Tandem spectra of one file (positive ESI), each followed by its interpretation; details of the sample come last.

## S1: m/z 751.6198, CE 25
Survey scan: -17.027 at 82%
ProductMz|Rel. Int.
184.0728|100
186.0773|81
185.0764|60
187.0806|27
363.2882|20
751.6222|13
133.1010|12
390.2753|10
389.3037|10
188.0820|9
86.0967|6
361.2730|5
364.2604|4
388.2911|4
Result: Fragments with one fitting formula: 133.1010 C10H13+, 86.0967 C5H12N+. Elutes at 677 s.

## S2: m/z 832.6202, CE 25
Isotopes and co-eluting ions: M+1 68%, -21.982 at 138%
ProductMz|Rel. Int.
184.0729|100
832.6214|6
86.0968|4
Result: Ion C49H87NO7P+, likely [M+H]+ of C49H86NO7P; structure open. Class: Glycerophospholipids. Elutes at 681 s.
Peak formulas, by exact mass: 86.0968 = C5H12N+; 184.0729 = C5H15NO4P+; 832.6214 = C49H87NO7P+ (precursor)

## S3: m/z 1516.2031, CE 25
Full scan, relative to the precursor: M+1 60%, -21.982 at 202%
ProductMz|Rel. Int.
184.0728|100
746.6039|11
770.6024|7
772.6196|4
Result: Tentative composition C86H169N2O14P2+. Elutes at 682 s.
Peak formulas, by exact mass: 184.0728 = C5H15NO4P+

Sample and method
Organism: Homo sapiens
Acquired on: ABI Sciex 6600 TripleTOF
Strain: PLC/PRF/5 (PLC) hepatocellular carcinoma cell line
Genotype: circLARP2 knockout
Material: Cultured cells
Sample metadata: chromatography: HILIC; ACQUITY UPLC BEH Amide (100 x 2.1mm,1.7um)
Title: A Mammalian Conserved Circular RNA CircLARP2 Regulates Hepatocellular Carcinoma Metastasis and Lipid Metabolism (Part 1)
